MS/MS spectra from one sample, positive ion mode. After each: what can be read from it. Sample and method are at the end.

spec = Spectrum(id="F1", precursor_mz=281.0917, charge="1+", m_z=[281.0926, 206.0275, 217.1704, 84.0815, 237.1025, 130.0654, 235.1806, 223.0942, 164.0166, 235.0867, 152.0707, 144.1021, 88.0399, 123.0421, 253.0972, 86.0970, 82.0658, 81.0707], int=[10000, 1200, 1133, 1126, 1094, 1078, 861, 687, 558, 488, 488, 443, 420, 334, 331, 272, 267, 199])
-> Precursor loses CO to 253.0972, CO2 to 237.1025, CH2O2 to 235.0867. Small ions: 130.0654 C9H8N+, 88.0399 C3H6NO2+, 86.0970 C5H12N+, 84.0815 C5H10N+, 82.0658 C5H8N+, 81.0707 C6H9+. Possible markers: 130.0654 (indole methylene), 86.0970 (leucine or isoleucine immonium), 84.0815 (lysine or pipecolate immonium). Elutes at 10.0 min.

spec = Spectrum(id="F2", precursor_mz=224.0914, m_z=[95.0860, 81.0704, 107.0858, 109.1014, 123.1170, 163.1481, 164.0705, 96.0893, 205.1589, 121.1014, 164.1515, 67.0550, 93.0704, 187.1483, 124.1203, 110.1048, 82.0738, 108.0892], int=[10000, 4712, 3447, 3445, 2988, 2844, 2203, 1708, 1092, 955, 948, 874, 792, 701, 694, 677, 659, 621], annotation=["C7H11+ loss of C4H3NO4", "C6H9+ loss of C5H5NO4", "C8H11+ loss of C3H3NO4", "C8H13+ loss of C3HNO4", "", "", "C9H10NO2+ loss of C2H4O2", "", "", "C9H13+ loss of C2HNO4", "", "C5H7+ loss of C6H7NO4", "C7H9+ loss of C4H5NO4", "", "", "", "", ""])
-> Ion formula probably C11H14NO4+. (p = 0.63). Elutes at 10.0 min.

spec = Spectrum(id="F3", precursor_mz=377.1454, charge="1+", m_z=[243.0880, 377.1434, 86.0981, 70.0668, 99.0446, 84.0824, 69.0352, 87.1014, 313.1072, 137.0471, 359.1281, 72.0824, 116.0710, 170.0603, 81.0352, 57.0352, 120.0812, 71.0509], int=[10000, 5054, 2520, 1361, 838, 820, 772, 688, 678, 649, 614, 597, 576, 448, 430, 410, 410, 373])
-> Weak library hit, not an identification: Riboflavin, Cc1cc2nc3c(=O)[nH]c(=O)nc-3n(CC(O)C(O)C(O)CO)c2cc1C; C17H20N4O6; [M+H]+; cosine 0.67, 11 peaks. Small ions: 116.0710 C5H10NO2+, 99.0446 C5H7O2+. Elutes at 9.9 min.

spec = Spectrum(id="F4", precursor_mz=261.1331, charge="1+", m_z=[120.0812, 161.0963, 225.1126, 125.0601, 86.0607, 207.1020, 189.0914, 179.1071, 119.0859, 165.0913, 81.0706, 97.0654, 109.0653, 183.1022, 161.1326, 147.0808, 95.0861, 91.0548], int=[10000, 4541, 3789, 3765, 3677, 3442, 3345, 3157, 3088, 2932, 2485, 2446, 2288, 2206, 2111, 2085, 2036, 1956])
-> Precursor loses 2 H2O to 225.1126, 3 H2O to 207.1020, C6H12O6 to 81.0706. Small ions: 120.0812 C8H10N+, 109.0653 C7H9O+, 97.0654 C6H9O+, 95.0861 C7H11+, 91.0548 C7H7+, 86.0607 C4H8NO+, 81.0706 C6H9+. Possible markers: 120.0812 (phenylalanine immonium), 91.0548 (benzyl or tropylium). Elutes at 9.9 min.

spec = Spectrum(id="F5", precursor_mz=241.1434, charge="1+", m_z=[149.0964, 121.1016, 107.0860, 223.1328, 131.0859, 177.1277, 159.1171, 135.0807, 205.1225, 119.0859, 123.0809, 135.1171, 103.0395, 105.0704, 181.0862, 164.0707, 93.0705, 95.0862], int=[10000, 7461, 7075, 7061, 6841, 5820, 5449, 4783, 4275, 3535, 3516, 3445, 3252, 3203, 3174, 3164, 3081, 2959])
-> Precursor loses H2O to 223.1328, 2 H2O to 205.1225, CH2O2 + H2O to 177.1277, C6H10O4 to 95.0862. Small ions: 135.1171 C10H15+, 121.1016 C9H13+, 119.0859 C9H11+, 107.0860 C8H11+, 105.0704 C8H9+, 103.0395 C4H7O3+, 95.0862 C7H11+, 93.0705 C7H9+. Elutes at 9.9 min.

spec = Spectrum(id="F6", precursor_mz=303.1340, m_z=[162.0551, 86.0971, 130.0502, 198.1129, 132.1022, 142.0865, 116.0710, 257.1832, 172.0607, 261.1236, 140.0708, 141.0787, 84.0450, 180.1024, 303.1346, 110.0718, 84.0814, 200.1285], int=[10000, 8828, 7295, 4185, 2925, 2837, 1896, 1682, 1260, 1144, 1109, 934, 922, 894, 845, 839, 782, 759], annotation=["C9H8NO2+ loss of C7H11NO2", "C5H12N+", "C5H8NO3+ loss of C11H11NO", "C10H16NO3+ loss of C6H3NO", "C6H14NO2+ loss of C10H5NO2", "C7H12NO2+ loss of C9H7NO2", "C5H10NO2+ loss of C11H9NO2", "", "C7H10NO4+ loss of C9H9N", "C14H17N2O3+ loss of C2H2O", "C7H10NO2+ loss of C9H9NO2", "", "C4H6NO+", "C10H14NO2+ loss of C6H5NO2", "C16H19N2O4+ precursor", "", "C5H10N+", ""])
-> Ion C16H19N2O4+, likely [M+H]+ of C16H18N2O4; structure open. A better scan would help confirm this. (p = 0.75). Elutes at 9.9 min.

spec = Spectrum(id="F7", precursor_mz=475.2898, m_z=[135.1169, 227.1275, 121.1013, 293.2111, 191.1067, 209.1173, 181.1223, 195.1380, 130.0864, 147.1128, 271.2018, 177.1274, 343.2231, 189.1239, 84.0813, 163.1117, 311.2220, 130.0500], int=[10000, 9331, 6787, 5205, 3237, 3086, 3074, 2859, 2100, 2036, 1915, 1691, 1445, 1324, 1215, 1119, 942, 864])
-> Small ions: 147.1128 C6H15N2O2+, 135.1169 C10H15+, 130.0500 C5H8NO3+, 121.1013 C9H13+, 84.0813 C5H10N+. Elutes at 10.0 min.

spec = Spectrum(id="F8", precursor_mz=181.0971, charge="1+", m_z=[181.0978, 135.0809, 135.0921, 163.0872, 121.1015, 93.0705, 107.0861, 79.0550, 137.0600, 99.0446, 121.0652, 91.0549, 81.0343, 135.1167, 163.1112, 123.0809, 113.0237, 107.0496], int=[10000, 1670, 1238, 1118, 806, 558, 411, 408, 403, 383, 351, 289, 271, 260, 246, 244, 230, 226], annotation=["C9H13N2O2+ precursor", "", "C8H11N2+ loss of CH2O2", "C9H11N2O+ loss of H2O", "", "C7H9+ loss of C2H4N2O2", "C8H11+ loss of CH2N2O2", "C6H7+ loss of C3H6N2O2", "C8H9O2+ loss of CH4N2", "C5H7O2+ loss of C4H6N2", "C8H9O+ loss of CH4N2O", "C7H7+ loss of C2H6N2O2", "C5H5O+ loss of C4H8N2O", "", "", "C8H11O+ loss of CH2N2O", "", "C7H7O+ loss of C2H6N2O"])
-> The ion is C9H13N2O2+. (p = 0.99). Elutes at 9.8 min.

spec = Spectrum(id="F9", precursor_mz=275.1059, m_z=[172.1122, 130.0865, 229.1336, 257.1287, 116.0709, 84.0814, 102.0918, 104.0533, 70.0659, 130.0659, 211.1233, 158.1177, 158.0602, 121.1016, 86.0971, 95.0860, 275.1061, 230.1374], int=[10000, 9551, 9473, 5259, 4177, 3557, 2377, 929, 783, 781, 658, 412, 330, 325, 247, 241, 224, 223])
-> Ion C11H19N2O4S+, likely [M+H]+ of C11H18N2O4S; structure open. Some main peaks are unassigned, so the spectrum may be mixed. Elutes at 9.9 min.

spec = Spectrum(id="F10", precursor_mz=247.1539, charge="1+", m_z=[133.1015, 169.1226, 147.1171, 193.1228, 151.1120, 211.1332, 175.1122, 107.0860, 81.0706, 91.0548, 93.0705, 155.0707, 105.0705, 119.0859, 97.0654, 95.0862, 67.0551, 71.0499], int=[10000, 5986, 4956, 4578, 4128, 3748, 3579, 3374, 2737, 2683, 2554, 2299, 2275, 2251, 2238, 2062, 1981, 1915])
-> Precursor loses 2 H2O to 211.1332, 3 H2O to 193.1228. Small ions: 107.0860 C8H11+, 105.0705 C8H9+, 97.0654 C6H9O+, 95.0862 C7H11+, 93.0705 C7H9+, 91.0548 C7H7+, 81.0706 C6H9+, 71.0499 C4H7O+, 67.0551 C5H7+. Possible markers: 91.0548 (benzyl or tropylium). Elutes at 9.9 min.

spec = Spectrum(id="F11", precursor_mz=127.0753, charge="1+", m_z=[81.0705, 109.1016, 109.0652, 67.0550, 85.0654, 127.0756, 99.0809, 69.0707, 71.0499, 79.0549, 82.0658, 109.0289, 57.0344, 69.0343, 81.0342, 57.0708, 83.0498, 55.0551], int=[10000, 9463, 4736, 3538, 3333, 2754, 2517, 2268, 2178, 1959, 1747, 1288, 1135, 1057, 1030, 852, 809, 724], annotation=["C6H9+ loss of CH2O2", "", "C7H9O+ loss of H2O", "C5H7+ loss of C2H4O2", "C5H9O+ loss of C2H2O", "C7H11O2+ precursor", "C6H11O+ loss of CO", "C5H9+ loss of C2H2O2", "C4H7O+ loss of C3H4O", "C6H7+ loss of CH4O2", "", "", "C3H5O+ loss of C4H6O", "C4H5O+ loss of C3H6O", "C5H5O+ loss of C2H6O", "C4H9+ loss of C3H2O2", "C5H7O+ loss of C2H4O", "C4H7+ loss of C3H4O2"])
-> Ion C7H11O2+, likely [M+H]+ of C7H10O2; structure open. (p = 0.87). Elutes at 9.9 min.

spec = Spectrum(id="F12", precursor_mz=217.1068, m_z=[173.1327, 119.0858, 173.0813, 133.1014, 155.0704, 111.0445, 153.0912, 217.1081, 125.0964, 199.1486, 107.0860, 135.0807, 97.1017, 145.1014, 111.0807, 111.1172, 69.0707, 181.0862], int=[10000, 6807, 5386, 5186, 4805, 3970, 3955, 3916, 3281, 1980, 1913, 1801, 1550, 1345, 1333, 1296, 1292, 1102], annotation=["", "C9H11+ loss of CH6O5", "C8H13O4+ loss of C2H4O", "", "C8H11O3+ loss of C2H6O2", "C6H7O2+ loss of C4H10O3", "C9H13O2+ loss of CH2O2 + H2O", "C10H17O5+ precursor", "C8H13O+ loss of C2H4O4", "", "C8H11+ loss of C2H6O5", "C9H11O+ loss of CH6O4", "C7H13+ loss of C3H4O5", "", "C7H11O+ loss of C3H6O4", "C8H15+ loss of C2H2O5", "C5H9+ loss of C5H8O5", "C10H13O3+ loss of 2 H2O"])
-> Ion C10H17O5+, likely [M+H]+ of C10H16O5; structure open. A better scan would help confirm this. (p = 0.74). Elutes at 10.0 min.

spec = Spectrum(id="F13", precursor_mz=547.3325, charge="1+", m_z=[89.0602, 133.0860, 87.0447, 177.1123, 131.0705], int=[10000, 3750, 1103, 362, 208], annotation=["C4H9O2+ from *CCOCCO", "C6H13O3+ from *CCOCCOCCO", "C4H7O2+", "", ""])
-> [M+H]+ of C24H50O13, probably dodecaethylene glycol, OCCOCCOCCOCCOCCOCCOCCOCCOCCOCCOCCOCCO. Class: Organooxygen compounds. (p = 0.84). Elutes at 9.9 min.
Possible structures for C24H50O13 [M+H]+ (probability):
- dodecaethylene glycol, OCCOCCOCCOCCOCCOCCOCCOCCOCCOCCOCCOCCO: 84%
- something else: 16%

spec = Spectrum(id="F14", precursor_mz=461.3105, m_z=[135.1167, 195.1379, 177.1273, 150.0582, 133.1013, 133.0320, 213.1484, 104.0532, 149.1324], int=[10000, 2681, 1567, 1420, 704, 572, 534, 511, 490], annotation=["C10H15+", "C12H19O2+", "C12H17O+", "", "C10H13+", "", "C12H21O3+", "", "C11H17+"])
-> Ion formula probably C24H45O8+. (p = 0.72). Elutes at 10.0 min.

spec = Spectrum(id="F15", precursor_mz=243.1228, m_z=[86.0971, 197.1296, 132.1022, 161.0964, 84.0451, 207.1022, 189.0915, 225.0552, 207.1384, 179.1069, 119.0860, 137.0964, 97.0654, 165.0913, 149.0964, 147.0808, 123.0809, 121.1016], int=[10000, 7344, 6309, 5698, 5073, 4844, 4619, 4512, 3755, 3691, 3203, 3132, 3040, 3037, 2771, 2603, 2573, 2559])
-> Precursor loses 2 H2O to 207.1022, 3 H2O to 189.0915, CH2O2 + H2O to 179.1069, C6H10O4 to 97.0654. Small ions: 121.1016 C9H13+, 119.0860 C9H11+, 97.0654 C6H9O+, 86.0971 C5H12N+, 84.0451 C4H6NO+. Possible markers: 86.0971 (leucine or isoleucine immonium), 84.0451 (glutamate or glutamine fragment). Elutes at 9.9 min.

spec = Spectrum(id="F16", precursor_mz=217.1431, m_z=[125.0963, 97.1017, 173.0811, 155.0704, 111.0444, 173.1325, 153.0912, 217.1437, 107.0859, 119.0858, 133.1014, 55.0551, 135.0806, 83.0861, 69.0706, 81.0705, 67.0550, 111.1172], int=[10000, 6714, 6118, 5205, 4724, 3867, 3496, 3162, 3032, 2625, 2124, 1901, 1833, 1776, 1721, 1581, 1483, 1462], annotation=["C8H13O+ loss of C3H8O3", "C7H13+ loss of C4H8O4", "C8H13O4+ loss of C3H8", "C8H11O3+ loss of C3H10O", "C6H7O2+ loss of C5H14O2", "", "C9H13O2+ loss of C2H8O2", "C11H21O4+ precursor", "C8H11+ loss of C3H10O4", "C9H11+ loss of C2H10O4", "C10H13+ loss of CH8O4", "C4H7+ loss of C7H14O4", "C9H11O+ loss of C2H10O3", "C6H11+ loss of C5H10O4", "C5H9+ loss of C6H12O4", "C6H9+ loss of C5H12O4", "C5H7+ loss of C6H14O4", "C8H15+ loss of C3H6O4"])
-> [M+H]+ of C11H20O4; a weak lead is 10-Methoxy-10-oxodecanoic acid, COC(=O)CCCCCCCCC(=O)O or something close to it. (p = 0.51). Elutes at 10.0 min.

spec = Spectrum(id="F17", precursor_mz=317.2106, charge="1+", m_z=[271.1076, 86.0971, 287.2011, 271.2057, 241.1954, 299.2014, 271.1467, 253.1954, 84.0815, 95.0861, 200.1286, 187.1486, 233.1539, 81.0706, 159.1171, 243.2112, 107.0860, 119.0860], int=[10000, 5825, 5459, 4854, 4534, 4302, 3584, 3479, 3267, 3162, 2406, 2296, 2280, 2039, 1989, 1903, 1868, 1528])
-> Precursor loses H2O to 299.2014, CH2O to 287.2011, CH2O2 to 271.2057, CH2O2 + H2O to 253.1954. Small ions: 159.1171 C12H15+, 119.0860 C9H11+, 107.0860 C8H11+, 95.0861 C7H11+, 86.0971 C5H12N+, 84.0815 C5H10N+, 81.0706 C6H9+. Possible markers: 86.0971 (leucine or isoleucine immonium), 84.0815 (lysine or pipecolate immonium). Elutes at 10.0 min.

spec = Spectrum(id="F18", precursor_mz=253.1179, m_z=[196.0970, 207.1131, 235.1693, 253.1183, 95.0860, 168.1021, 236.0377, 223.1694, 109.1015, 175.1483, 107.0859, 191.1433, 119.0858, 217.1590, 81.0705, 173.1327, 135.1170, 133.1014], int=[10000, 9272, 9097, 8989, 5742, 5386, 5005, 4802, 3982, 3354, 3269, 3179, 2825, 2756, 2661, 1960, 1820, 1729], annotation=["C10H14NO3+ loss of C2H3NO", "C11H15N2O2+ loss of CH2O2", "", "C12H17N2O4+ precursor", "C7H11+ loss of C5H6N2O4", "C9H14NO2+ loss of C3H3NO2", "", "", "C8H13+ loss of C4H4N2O4", "", "C8H11+ loss of C4H6N2O4", "", "C9H11+ loss of C3H6N2O4", "", "C6H9+ loss of C6H8N2O4", "", "C10H15+ loss of C2H2N2O4", "C10H13+ loss of C2H4N2O4"])
-> Ion C12H17N2O4+, likely [M+H]+ of C12H16N2O4; structure open. Class: Carboxylic acids and derivatives. A better scan would help confirm this. (p = 0.89). Elutes at 10.0 min.

spec = Spectrum(id="F19", precursor_mz=306.2639, charge="1+", m_z=[306.2643, 244.2274, 200.2014, 70.0659, 84.0815, 110.0718, 86.0971, 225.1251, 132.1022, 116.0711, 81.0706, 235.1335, 84.0450, 146.1176, 123.0808, 97.0653, 69.0707, 156.0768], int=[10000, 5693, 1254, 646, 567, 486, 481, 469, 357, 293, 282, 266, 253, 237, 212, 211, 204, 197], annotation=["C16H36NO4+ precursor", "C14H30NO2+ loss of C2H6O2", "C12H26NO+ loss of C4H10O3", "C4H8N+", "C5H10N+", "", "C5H12N+", "", "C6H14NO2+ loss of C10H22O2", "C5H10NO2+ loss of C11H26O2", "C6H9+", "", "C4H6NO+", "C7H16NO2+ loss of C9H20O2", "", "", "", ""])
-> [M+H]+ of C16H35NO4; best candidate, uncertain: 2-[2-[2-(2-hydroxyethoxy)ethyl-octylamino]ethoxy]ethanol, CCCCCCCCN(CCOCCO)CCOCCO. (p = 0.51). Elutes at 9.9 min.
Possible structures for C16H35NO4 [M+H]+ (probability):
- 2-[2-[2-(2-hydroxyethoxy)ethyl-octylamino]ethoxy]ethanol, CCCCCCCCN(CCOCCO)CCOCCO: 51%
- something else: 49%

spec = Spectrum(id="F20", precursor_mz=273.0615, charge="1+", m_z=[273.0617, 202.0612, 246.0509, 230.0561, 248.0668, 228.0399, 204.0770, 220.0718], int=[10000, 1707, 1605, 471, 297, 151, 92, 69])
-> Precursor loses HCN to 246.0509, HNCO to 230.0561. Elutes at 9.8 min.

spec = Spectrum(id="F21", precursor_mz=339.1335, charge="1+", m_z=[148.0758, 236.1070, 194.0815, 293.1286, 321.1237, 107.0496, 169.0762, 165.0549, 215.0820, 158.0603, 275.1183, 130.0653, 123.0443, 237.1106, 157.0760, 175.0872, 339.1376, 147.0442], int=[10000, 9199, 3242, 1658, 1205, 1031, 766, 718, 468, 318, 285, 282, 268, 255, 253, 250, 242, 227], annotation=["C9H10NO+ loss of C10H9NO3", "C16H14NO+ loss of C3H5NO3", "C10H12NO3+ loss of C9H7NO", "C18H17N2O2+ loss of CH2O2", "C19H17N2O3+ loss of H2O", "C7H7O+", "C11H9N2+ loss of C8H10O4", "C9H9O3+ loss of C10H10N2O", "C12H11N2O2+ loss of C7H8O2", "", "", "", "", "", "", "", "C19H19N2O4+ precursor", ""])
-> Ion C19H19N2O4+, likely [M+H]+ of C19H18N2O4; structure open. Class: Carboxylic acids and derivatives. (p = 0.87). Elutes at 10.0 min.
Possible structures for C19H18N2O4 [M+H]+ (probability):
- O=C(CNC(Cc1ccc(O)cc1)C(=O)O)c1c[nH]c2ccccc12 (in silico): 11%
- something else: 89%

spec = Spectrum(id="F22", precursor_mz=179.0701, charge="1+", m_z=[179.0704, 123.0443, 161.0599, 133.1013, 151.0756, 137.0600, 119.0858, 94.0657, 161.0961, 133.0651, 105.0703, 91.0548, 59.0500, 57.0708, 137.0961, 72.0815, 95.0859, 121.0652], int=[10000, 2668, 1200, 1069, 889, 531, 466, 385, 358, 283, 266, 225, 198, 141, 136, 118, 117, 104], annotation=["C10H11O3+ precursor", "C7H7O2+ loss of C3H4O", "C10H9O2+ loss of H2O", "", "C9H11O2+ loss of CO", "C8H9O2+ loss of C2H2O", "", "", "", "C9H9O+ loss of CH2O2", "C8H9+ loss of C2H2O3", "C7H7+ loss of C3H4O3", "C3H7O+ loss of C7H4O2", "", "", "", "C7H11+ loss of C3O3", ""])
-> Ion C10H11O3+, likely [M+H]+ of C10H10O3; structure open. (p = 0.76). Elutes at 9.8 min.

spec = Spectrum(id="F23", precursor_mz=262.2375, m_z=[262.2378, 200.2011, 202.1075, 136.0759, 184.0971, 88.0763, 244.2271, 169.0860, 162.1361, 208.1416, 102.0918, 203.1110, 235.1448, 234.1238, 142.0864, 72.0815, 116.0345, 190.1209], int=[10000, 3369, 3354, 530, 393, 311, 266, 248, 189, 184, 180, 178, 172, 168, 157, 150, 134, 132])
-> The ion is C14H32NO3+. A better scan would help confirm this. Elutes at 9.8 min.

spec = Spectrum(id="F24", precursor_mz=484.3013, charge="1+", m_z=[484.3021, 156.0769, 438.2969, 110.0716, 466.2922, 420.2866, 440.3127, 184.0736, 112.0873, 293.2115, 104.1074, 95.0609, 384.2133, 439.2842, 83.0610, 139.1118, 312.1913, 86.0971], int=[10000, 2996, 2642, 1992, 1224, 533, 444, 376, 355, 329, 316, 255, 195, 154, 133, 131, 119, 115], annotation=["C24H42N3O7+ precursor", "C6H10N3O2+", "C23H40N3O5+ loss of CH2O2", "C5H8N3+", "C24H40N3O6+ loss of H2O", "C23H38N3O4+ loss of CH2O2 + H2O", "C23H42N3O5+ loss of CO2", "C9H12O4+•", "C5H10N3+", "C18H29O3+ loss of C6H13N3O4", "C5H14NO+", "C5H7N2+", "C18H30N3O6+ loss of C6H12O", "C23H39N2O6+ loss of CH3NO", "C4H7N2+", "C9H15O+", "", ""])
-> Ion formula probably C24H42N3O7+. This ion alone may not settle the call. (p = 0.52). Elutes at 10.0 min.

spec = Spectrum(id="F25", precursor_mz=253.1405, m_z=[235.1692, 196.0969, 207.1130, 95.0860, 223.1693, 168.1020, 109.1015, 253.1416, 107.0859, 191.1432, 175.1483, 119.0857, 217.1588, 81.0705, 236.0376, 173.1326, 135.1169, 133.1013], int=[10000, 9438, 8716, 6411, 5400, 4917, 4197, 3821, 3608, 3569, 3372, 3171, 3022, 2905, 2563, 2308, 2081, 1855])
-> Ion formula probably C12H22NaO4+. A better scan would help confirm this. Some main peaks are unassigned, so the spectrum may be mixed. Elutes at 10.0 min.

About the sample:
Species: Mus musculus
Mass spectrometer: Q-Exactive
Study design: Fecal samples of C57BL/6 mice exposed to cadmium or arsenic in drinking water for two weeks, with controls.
Sample: material: feces; strain: C57BL/6; method: nanoLC Q-Exactive positive DDA; time: 2 weeks exposure; medium: drinking water
Dataset: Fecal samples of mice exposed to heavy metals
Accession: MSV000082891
